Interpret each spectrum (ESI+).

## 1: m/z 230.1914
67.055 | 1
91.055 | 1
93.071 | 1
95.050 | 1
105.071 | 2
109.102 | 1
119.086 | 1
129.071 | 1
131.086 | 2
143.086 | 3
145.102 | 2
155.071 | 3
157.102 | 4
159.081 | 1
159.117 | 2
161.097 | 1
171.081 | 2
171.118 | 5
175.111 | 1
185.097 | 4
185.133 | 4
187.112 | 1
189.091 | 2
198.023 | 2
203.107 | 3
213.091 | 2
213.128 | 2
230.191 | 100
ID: Neutral losses: C2H7N to 185.133, C3H9N to 171.118. Best ion formula, uncertain: C16H24N+. RT 5.7 min.

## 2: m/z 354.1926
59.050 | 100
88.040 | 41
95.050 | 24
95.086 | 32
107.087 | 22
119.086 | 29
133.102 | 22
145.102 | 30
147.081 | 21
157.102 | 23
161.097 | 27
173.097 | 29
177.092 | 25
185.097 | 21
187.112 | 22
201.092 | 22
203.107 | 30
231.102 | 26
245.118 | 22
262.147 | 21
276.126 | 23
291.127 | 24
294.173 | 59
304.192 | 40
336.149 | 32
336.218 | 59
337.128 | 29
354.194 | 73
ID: Neutral losses: C2H4O2 to 294.173. Best ion formula, uncertain: C18H28NO6+. Confidence 0.72. RT 5.7 min.

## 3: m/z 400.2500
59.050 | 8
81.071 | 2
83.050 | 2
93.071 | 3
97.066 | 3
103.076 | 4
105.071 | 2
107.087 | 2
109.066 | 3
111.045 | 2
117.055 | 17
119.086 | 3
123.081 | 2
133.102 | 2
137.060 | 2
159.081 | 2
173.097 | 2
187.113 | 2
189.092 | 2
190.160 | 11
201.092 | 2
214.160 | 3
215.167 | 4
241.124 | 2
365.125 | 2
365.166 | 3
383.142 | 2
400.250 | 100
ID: Best ion formula, uncertain: C24H34NO4+. Confidence 0.72. RT 5.7 min.

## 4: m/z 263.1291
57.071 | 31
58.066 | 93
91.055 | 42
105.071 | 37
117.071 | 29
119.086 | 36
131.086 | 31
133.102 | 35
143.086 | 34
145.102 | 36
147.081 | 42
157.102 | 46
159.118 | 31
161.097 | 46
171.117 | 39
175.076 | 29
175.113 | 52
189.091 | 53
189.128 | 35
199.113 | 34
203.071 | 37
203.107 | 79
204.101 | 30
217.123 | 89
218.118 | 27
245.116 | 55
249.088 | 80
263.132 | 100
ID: Neutral losses: CH2O2 to 217.123, C2H4O2 to 203.107, CH2O2 + H2O to 199.113, C2H2O3 to 189.128. Fragments: 217.123 C14H17O2+, 203.107 C13H15O2+, 189.091 C12H13O2+. Ion C15H19O4+, likely [M+H]+ of C15H18O4; structure open. Confidence 0.97. RT 5.7 min.

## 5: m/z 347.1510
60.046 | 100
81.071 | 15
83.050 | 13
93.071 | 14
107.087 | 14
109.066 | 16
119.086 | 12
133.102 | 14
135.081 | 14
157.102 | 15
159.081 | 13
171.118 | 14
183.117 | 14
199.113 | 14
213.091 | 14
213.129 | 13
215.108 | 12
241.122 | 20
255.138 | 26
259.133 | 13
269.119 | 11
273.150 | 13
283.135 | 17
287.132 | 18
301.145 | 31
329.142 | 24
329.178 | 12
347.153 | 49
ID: Neutral losses: H2O to 329.142, CH2O2 to 301.145, CH2O2 + H2O to 283.135, C6H8O6 to 171.118. Assigned ions: 329.142 C19H21O5+, 301.145 C18H21O4+, 283.135 C18H19O3+, 255.138 C17H19O2+, 157.102 C12H13+, 109.066 C7H9O+. Ion C19H23O6+, likely [M+H]+ of C19H22O6; structure open. Confidence 0.97. RT 5.7 min.

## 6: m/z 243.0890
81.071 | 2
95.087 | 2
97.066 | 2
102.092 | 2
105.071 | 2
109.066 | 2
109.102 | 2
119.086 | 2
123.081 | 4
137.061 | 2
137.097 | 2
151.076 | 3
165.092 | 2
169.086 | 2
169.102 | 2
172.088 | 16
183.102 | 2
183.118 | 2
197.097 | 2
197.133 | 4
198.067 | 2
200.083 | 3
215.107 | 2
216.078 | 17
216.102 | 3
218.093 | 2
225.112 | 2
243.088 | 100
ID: Neutral losses: HCN to 216.078, HNCO to 200.083, CH3NO to 198.067. Fragments: 216.078 C11H10N3O2+, 200.083 C11H10N3O+, 198.067 C11H8N3O+, 172.088 C10H10N3+, 137.061 C8H9O2+, 105.071 C8H9+. Tentatively lumichrome, Cc1cc2nc3[nH]c(=O)[nH]c(=O)c3nc2cc1C (C12H10N4O2, [M+H]+). Confidence 0.62. RT 5.8 min.
Ranked candidates for C12H10N4O2 [M+H]+: lumichrome, Cc1cc2nc3[nH]c(=O)[nH]c(=O)c3nc2cc1C (0.62); 7,9-dimethyl-1H-benzo[g]pteridine-2,4-dione, Cc1cc(C)c2nc3[nH]c(=O)[nH]c(=O)c3nc2c1 (0.05); 9,10-dimethylbenzo[g]pteridine-2,4-dione, Cc1cccc2nc3c(=O)[nH]c(=O)nc-3n(C)c12 (0.03); something else (0.30)

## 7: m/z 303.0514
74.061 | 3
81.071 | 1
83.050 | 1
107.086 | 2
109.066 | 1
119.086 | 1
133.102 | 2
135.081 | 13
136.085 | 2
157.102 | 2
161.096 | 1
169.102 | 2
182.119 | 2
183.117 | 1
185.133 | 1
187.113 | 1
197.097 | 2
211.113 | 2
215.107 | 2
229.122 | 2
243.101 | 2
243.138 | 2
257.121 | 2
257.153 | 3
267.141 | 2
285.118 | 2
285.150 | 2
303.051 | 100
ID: Fragments with one fitting formula: 83.050 C5H7O+, 81.071 C6H9+, 74.061 C3H8NO+. No confident formula. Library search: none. RT 5.8 min.

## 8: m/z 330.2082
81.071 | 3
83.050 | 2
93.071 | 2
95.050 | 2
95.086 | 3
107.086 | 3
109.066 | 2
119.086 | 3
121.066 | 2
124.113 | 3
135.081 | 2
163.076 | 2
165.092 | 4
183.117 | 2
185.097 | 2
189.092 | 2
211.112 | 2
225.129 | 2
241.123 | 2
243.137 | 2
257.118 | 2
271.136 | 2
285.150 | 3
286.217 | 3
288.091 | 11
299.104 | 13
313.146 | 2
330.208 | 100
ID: Neutral losses: CO2 to 286.217, C2H7N to 285.150, C3H9N to 271.136. Best ion formula, uncertain: C20H28NO3+. Confidence 0.80. RT 5.8 min.

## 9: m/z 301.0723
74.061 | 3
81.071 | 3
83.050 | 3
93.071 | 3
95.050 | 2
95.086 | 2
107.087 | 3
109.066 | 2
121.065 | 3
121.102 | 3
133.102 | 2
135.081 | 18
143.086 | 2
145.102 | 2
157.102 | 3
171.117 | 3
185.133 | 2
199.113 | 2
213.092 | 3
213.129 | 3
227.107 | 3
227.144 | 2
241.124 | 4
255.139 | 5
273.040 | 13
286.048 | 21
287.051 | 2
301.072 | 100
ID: Neutral losses: C2H4 to 273.040. The ion is C16H13O6+. RT 5.8 min.

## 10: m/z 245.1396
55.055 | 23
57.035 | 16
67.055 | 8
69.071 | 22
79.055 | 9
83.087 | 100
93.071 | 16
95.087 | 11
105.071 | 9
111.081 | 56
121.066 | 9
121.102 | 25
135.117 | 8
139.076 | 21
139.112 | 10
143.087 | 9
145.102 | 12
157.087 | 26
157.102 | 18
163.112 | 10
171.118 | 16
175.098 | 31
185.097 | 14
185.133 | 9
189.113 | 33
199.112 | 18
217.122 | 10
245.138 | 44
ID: Neutral losses: C6H10O5 to 83.087. Main product ions: 189.113 C9H17O4+, 175.098 C8H15O4+, 111.081 C7H11O+, 83.087 C6H11+. Ion C12H21O5+, likely [M+H]+ of C12H20O5; structure open. Confidence 0.82. RT 5.8 min.

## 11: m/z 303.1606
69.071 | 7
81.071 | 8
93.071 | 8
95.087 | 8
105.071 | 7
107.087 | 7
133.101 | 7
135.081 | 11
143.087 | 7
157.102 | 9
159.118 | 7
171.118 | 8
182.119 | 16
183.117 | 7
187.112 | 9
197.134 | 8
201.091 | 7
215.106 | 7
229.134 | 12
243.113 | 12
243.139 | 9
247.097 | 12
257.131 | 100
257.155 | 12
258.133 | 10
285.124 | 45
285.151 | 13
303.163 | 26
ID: Neutral losses: H2O to 285.151, CH2O2 to 257.155, C4H8 to 247.097. Peaks explained: 285.151 C18H21O3+, 257.155 C17H21O2+, 247.097 C14H15O4+, 243.139 C16H19O2+, 187.112 C13H15O+, 157.102 C12H13+. Best ion formula, uncertain: C18H23O4+. RT 5.9 min.

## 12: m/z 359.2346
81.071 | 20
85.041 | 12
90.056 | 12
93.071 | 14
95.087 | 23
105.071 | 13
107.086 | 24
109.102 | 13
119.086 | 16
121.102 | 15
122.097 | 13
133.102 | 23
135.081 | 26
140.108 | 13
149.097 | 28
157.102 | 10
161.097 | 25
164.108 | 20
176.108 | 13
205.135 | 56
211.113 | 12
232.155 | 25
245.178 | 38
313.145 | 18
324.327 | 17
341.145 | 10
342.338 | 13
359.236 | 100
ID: Best ion formula, uncertain: C21H31N2O3+. Confidence 0.56. RT 5.9 min.

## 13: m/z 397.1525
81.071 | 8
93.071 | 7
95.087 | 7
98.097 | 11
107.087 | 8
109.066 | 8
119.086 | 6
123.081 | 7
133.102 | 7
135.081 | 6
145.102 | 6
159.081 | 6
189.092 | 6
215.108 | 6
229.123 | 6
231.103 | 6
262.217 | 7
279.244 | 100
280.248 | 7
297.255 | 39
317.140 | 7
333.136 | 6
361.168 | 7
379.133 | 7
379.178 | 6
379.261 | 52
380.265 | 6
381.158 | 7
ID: Ion C19H25O9+, likely [M+H]+ of C19H24O9; structure open. RT 5.9 min.

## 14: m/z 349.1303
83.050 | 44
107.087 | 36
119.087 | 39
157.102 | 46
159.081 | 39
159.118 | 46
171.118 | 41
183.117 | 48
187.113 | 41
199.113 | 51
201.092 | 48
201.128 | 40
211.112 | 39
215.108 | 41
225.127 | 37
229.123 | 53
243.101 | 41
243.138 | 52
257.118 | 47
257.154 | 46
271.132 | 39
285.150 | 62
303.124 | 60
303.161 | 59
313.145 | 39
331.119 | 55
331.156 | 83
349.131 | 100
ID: Neutral losses: H2O to 331.119, CH2O2 to 303.124. Best ion formula, uncertain: C18H21O7+. Confidence 0.75. RT 6.0 min.

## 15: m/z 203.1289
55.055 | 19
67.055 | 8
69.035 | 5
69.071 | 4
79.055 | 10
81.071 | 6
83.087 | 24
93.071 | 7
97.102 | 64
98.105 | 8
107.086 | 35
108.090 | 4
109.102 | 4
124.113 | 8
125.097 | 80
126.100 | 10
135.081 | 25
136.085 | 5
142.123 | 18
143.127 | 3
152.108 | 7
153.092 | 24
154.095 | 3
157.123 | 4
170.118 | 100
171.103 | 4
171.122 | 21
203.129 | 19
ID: The ion is C10H19O4+. Confidence 1.00. RT 6.1 min.

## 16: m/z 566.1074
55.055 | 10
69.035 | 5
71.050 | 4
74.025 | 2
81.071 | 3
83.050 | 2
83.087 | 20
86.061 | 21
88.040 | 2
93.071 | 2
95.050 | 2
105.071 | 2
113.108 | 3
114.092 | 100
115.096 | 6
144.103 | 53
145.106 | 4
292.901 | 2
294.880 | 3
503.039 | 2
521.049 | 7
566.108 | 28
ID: Fragments with one fitting formula: 114.092 C6H12NO+, 86.061 C4H8NO+, 83.087 C6H11+, 55.055 C4H7+. No confident formula. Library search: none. RT 6.1 min.

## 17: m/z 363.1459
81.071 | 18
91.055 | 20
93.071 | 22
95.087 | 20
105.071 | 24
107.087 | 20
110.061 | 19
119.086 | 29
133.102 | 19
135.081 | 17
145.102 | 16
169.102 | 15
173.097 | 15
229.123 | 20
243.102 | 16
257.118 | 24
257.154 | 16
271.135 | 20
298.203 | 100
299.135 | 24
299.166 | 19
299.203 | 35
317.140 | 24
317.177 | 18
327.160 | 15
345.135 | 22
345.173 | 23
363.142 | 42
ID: Neutral losses: H2O to 345.135, CH2O2 to 317.140. Main product ions: 317.140 C18H21O5+, 257.118 C16H17O3+, 119.086 C9H11+. Ion C19H23O7+, likely [M+H]+ of C19H22O7; structure open. Confidence 0.93. RT 6.1 min.

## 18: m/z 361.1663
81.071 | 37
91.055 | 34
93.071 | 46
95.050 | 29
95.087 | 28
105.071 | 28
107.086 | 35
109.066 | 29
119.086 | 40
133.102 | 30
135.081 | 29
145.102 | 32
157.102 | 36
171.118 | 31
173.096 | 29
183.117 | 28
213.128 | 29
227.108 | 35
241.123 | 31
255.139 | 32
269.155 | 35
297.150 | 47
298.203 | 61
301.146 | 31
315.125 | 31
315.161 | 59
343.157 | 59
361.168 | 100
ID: Neutral losses: H2O to 343.157, CH2O2 to 315.161, C2H6O to 315.125, CH2O2 + H2O to 297.150. Ion C20H25O6+, likely [M+H]+ of C20H24O6; structure open. Confidence 0.89. RT 6.2 min.

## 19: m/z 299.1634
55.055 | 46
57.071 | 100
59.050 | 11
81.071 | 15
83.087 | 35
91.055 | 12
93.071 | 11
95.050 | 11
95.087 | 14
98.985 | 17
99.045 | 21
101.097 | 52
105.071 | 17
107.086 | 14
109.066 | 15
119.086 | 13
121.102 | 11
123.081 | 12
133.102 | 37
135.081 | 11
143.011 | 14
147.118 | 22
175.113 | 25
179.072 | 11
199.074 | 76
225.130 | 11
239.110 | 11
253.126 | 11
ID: Fragments with one fitting formula: 147.118 C11H15+, 101.097 C6H13O+, 83.087 C6H11+, 57.071 C4H9+, 55.055 C4H7+. Formula candidates: C12H28O6P+, score 0.22. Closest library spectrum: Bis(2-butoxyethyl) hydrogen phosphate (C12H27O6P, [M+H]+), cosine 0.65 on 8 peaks; too weak to name it. RT 6.2 min.

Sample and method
Listed for the study as a whole: Synechococcus, environmental samples
Acquired on: Q Exactive
Sample metadata: method: Pos mode, MS2
Project: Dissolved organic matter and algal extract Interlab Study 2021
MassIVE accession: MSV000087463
